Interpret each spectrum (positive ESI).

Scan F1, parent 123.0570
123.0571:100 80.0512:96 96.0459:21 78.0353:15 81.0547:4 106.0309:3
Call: Losses from the precursor: HCN to 96.0459, HNCO to 80.0512, CH3NO to 78.0353. Low-mass fragments fit 96.0459 C5H6NO+. It comes off at 2.4 min.

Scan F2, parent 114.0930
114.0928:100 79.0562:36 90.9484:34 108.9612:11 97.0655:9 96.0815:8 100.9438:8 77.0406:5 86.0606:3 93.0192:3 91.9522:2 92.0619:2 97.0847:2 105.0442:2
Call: Losses from the precursor: NH3 to 97.0655, H2O to 96.0815, H2O + NH3 to 79.0562. Low-mass fragments fit 96.0815 C6H10N+, 86.0606 C4H8NO+. It comes off at 2.4 min.

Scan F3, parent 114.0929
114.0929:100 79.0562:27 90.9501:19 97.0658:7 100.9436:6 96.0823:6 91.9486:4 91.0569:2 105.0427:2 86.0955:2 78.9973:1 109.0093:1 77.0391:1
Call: Losses from the precursor: NH3 to 97.0658, H2O to 96.0823, H2O + NH3 to 79.0562. Low-mass fragments fit 96.0823 C6H10N+. It comes off at 2.4 min.

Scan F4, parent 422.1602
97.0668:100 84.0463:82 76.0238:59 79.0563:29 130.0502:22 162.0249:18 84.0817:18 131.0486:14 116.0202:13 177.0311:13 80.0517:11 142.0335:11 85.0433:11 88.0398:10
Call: C16H28N3O8S+; most likely C16H27N3O8S as [M+H]+. No structure assigned. Much of the strong signal is not assigned to this ion. It comes off at 2.5 min.

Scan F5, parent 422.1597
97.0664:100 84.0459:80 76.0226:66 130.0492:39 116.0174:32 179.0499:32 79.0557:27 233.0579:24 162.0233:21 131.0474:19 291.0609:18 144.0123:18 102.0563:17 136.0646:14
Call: C16H28N3O8S+; most likely C16H27N3O8S as [M+H]+. No structure assigned. Class: Carboxylic acids and derivatives. It comes off at 2.5 min.
Assigned peaks: 76.0226 C2H6NS+; 79.0557 C6H7+; 84.0459 C4H6NO+; 97.0664 C6H9O+; 102.0563 C4H8NO2+; 116.0174 C4H6NOS+; 130.0492 C5H8NO3+; 144.0123 C5H6NO2S+; 162.0233 C5H8NO3S+; 233.0579 C8H13N2O4S+

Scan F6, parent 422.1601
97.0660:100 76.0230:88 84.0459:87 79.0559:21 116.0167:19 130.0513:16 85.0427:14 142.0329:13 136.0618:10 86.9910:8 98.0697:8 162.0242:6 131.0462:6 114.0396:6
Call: C16H28N3O8S+; most likely C16H27N3O8S as [M+H]+. No structure assigned. It comes off at 2.5 min.
Assigned peaks: 76.0230 C2H6NS+; 79.0559 C6H7+; 84.0459 C4H6NO+; 86.9910 C3H3OS+; 97.0660 C6H9O+; 116.0167 C4H6NOS+; 130.0513 C5H8NO3+; 131.0462 C4H7N2O3+; 136.0618 C4H10NO4+; 142.0329 C6H8NOS+

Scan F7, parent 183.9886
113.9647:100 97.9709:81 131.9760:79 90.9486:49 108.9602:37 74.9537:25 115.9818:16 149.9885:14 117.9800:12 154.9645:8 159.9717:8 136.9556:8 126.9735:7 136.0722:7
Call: Reads as inorganic or metal-containing ion. It comes off at 2.5 min.

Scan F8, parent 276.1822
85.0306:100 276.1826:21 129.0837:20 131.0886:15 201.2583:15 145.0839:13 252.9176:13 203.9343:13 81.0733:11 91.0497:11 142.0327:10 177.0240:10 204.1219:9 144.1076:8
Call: Ion formula probably C13H26NO5+. This scan alone may not settle the call. Much of the strong signal is not assigned to this ion. It comes off at 2.6 min.

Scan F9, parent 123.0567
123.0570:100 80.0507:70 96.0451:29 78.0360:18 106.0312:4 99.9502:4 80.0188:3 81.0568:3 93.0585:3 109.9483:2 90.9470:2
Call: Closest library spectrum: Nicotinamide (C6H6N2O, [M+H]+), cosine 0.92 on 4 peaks; too weak to name it. Losses from the precursor: HCN to 96.0451, HNCO to 80.0507, CH3NO to 78.0360. Low-mass fragments fit 80.0507 C5H6N+. It comes off at 2.6 min.

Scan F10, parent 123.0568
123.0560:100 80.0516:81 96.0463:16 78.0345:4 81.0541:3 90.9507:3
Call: Losses from the precursor: HCN to 96.0463, HNCO to 80.0516. Low-mass fragments fit 78.0345 C5H4N+. It comes off at 2.6 min.

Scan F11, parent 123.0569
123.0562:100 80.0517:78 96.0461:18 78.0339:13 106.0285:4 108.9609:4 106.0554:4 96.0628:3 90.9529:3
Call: Losses from the precursor: HCN to 96.0461, HNCO to 80.0517. Low-mass fragments fit 96.0461 C5H6NO+. It comes off at 2.6 min.

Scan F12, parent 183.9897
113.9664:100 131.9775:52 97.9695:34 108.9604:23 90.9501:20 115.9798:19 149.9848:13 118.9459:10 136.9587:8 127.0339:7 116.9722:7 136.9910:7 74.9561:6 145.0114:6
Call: Reads as inorganic or metal-containing ion. It comes off at 2.6 min.

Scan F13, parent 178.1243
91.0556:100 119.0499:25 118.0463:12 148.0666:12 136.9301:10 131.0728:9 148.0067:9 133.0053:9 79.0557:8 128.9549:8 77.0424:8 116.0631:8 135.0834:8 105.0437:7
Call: Ion formula probably C11H16NO+. It comes off at 2.7 min.
Assigned peaks: 79.0557 C6H7+ (loss of C5H9NO); 91.0556 C7H7+ (loss of C4H9NO); 119.0499 C8H7O+ (loss of C3H9N)

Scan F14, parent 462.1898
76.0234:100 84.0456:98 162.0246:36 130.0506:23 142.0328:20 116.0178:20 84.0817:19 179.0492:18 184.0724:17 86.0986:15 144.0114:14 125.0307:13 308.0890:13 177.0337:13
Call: Ion formula probably C19H32N3O8S+. Class: Carboxylic acids and derivatives. It comes off at 2.8 min.
Assigned peaks: 84.0456 C4H6NO+; 84.0817 C5H10N+; 116.0178 C4H6NOS+; 130.0506 C5H8NO3+; 142.0328 C6H8NOS+; 144.0114 C5H6NO2S+; 184.0724 C7H10N3O3+; 308.0890 C10H18N3O6S+

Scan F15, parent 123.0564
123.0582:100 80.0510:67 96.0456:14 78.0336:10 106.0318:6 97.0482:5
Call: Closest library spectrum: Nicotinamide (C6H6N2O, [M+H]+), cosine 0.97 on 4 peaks; too weak to name it. Candidate ion formulas, none certain: C6H7N2O+ (score 0.57, explains 76%). If right, neutral C6H6N2O, [M+H]+. If C6H7N2O+: fragments: 96.0456 C5H6NO+, 80.0510 C5H6N+, 78.0336 C5H4N+. Losses from the precursor: HCN to 96.0456, HNCO to 80.0510. It comes off at 2.9 min.

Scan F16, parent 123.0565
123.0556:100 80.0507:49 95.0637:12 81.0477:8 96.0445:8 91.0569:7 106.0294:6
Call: Likely Nicotinamide, NC(=O)c1cccnc1 (C6H6N2O, [M+H]+). This scan alone may not settle the call. It comes off at 2.9 min.
Assigned peaks: 80.0507 C5H6N+ (loss of HNCO); 96.0445 C5H6NO+ (loss of HCN); 106.0294 C6H4NO+ (loss of NH3); 123.0556 precursor
Possible structures for C6H6N2O [M+H]+ (probability): Nicotinamide, NC(=O)c1cccnc1: 72%; not listed: 28%

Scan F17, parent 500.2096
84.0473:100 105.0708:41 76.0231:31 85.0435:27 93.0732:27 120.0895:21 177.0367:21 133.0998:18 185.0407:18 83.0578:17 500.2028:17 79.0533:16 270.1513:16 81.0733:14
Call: Low-mass fragments fit 105.0708 C8H9+. It comes off at 2.9 min.

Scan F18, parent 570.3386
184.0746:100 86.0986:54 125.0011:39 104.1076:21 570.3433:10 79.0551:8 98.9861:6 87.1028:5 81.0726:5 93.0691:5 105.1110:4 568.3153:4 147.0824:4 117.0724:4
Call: Low-mass fragments fit 104.1076 C5H14NO+, 79.0551 C6H7+. It comes off at 2.9 min.

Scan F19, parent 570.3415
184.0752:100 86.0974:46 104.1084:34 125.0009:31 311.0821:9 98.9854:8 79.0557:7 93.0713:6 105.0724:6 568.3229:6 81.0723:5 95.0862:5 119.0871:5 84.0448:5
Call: Candidate ion formulas, none certain: C31H49NNaO7+ (score 0.10, explains 87%). Low-mass fragments fit 104.1084 C5H14NO+, 95.0862 C7H11+, 93.0713 C7H9+, 86.0974 C5H12N+, 79.0557 C6H7+. It comes off at 2.9 min.

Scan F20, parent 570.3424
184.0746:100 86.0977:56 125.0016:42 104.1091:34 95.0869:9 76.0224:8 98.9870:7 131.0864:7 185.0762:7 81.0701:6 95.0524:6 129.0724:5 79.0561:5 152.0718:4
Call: Low-mass fragments fit 131.0864 C10H11+, 95.0869 C7H11+, 86.0977 C5H12N+, 81.0701 C6H9+. It comes off at 3.0 min.

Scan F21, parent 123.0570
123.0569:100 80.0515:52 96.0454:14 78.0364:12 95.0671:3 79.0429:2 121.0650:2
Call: Losses from the precursor: HCN to 96.0454, HNCO to 80.0515, CH3NO to 78.0364. It comes off at 3.0 min.

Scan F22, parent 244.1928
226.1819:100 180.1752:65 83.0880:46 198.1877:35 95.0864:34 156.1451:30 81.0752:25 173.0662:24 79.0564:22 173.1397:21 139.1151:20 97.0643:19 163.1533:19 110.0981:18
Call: C13H26NO3+; most likely C13H25NO3 as [M+H]+. No structure assigned. It comes off at 3.0 min.

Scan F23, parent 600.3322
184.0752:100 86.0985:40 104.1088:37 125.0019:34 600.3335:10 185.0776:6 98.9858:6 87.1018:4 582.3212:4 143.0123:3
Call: C30H51NO9P+; most likely C30H50NO9P as [M+H]+. No structure assigned. Class: Glycerophospholipids. It comes off at 3.0 min.
Assigned peaks: 98.9858 H4O4P+; 600.3335 precursor

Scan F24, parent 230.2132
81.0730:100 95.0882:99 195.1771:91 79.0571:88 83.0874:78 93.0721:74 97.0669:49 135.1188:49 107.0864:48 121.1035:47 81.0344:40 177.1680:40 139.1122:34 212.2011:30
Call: Ion formula probably C13H28NO2+. This scan alone may not settle the call. Much of the strong signal is not assigned to this ion. It comes off at 3.0 min.

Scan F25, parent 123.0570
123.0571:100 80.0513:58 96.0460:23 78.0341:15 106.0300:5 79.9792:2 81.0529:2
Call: Losses from the precursor: HCN to 96.0460, HNCO to 80.0513. Low-mass fragments fit 96.0460 C5H6NO+, 78.0341 C5H4N+. It comes off at 3.0 min.

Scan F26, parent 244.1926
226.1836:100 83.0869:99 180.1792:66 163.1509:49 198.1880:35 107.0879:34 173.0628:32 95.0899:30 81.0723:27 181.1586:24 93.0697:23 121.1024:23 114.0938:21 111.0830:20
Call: Ion formula C13H26NO3+; adduct and structure open. Much of the strong signal is not assigned to this ion. It comes off at 3.0 min.

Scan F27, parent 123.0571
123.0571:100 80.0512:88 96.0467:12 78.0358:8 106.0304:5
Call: Losses from the precursor: HCN to 96.0467, HNCO to 80.0512. It comes off at 3.0 min.

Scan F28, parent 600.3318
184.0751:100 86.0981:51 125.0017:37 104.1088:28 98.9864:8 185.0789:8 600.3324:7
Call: C30H51NO9P+; most likely C30H50NO9P as [M+H]+. No structure assigned. Class: Glycerophospholipids. It comes off at 3.0 min.
Assigned peaks: 86.0981 C5H12N+; 600.3324 precursor

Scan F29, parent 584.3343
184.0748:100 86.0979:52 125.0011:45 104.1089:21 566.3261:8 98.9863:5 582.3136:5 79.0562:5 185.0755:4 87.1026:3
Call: A weak lead: LPC 22:6;O, C30H50NO8P, [M+H]+. It comes off at 3.1 min.
Assigned peaks: 86.0979 C5H12N+; 125.0011 C2H6O4P+; 566.3261 C30H49NO7P+ (loss of H2O)

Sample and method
Source: Mus musculus
Instrument: maXis
Health: uninfected control
Material: heart tissue
Study: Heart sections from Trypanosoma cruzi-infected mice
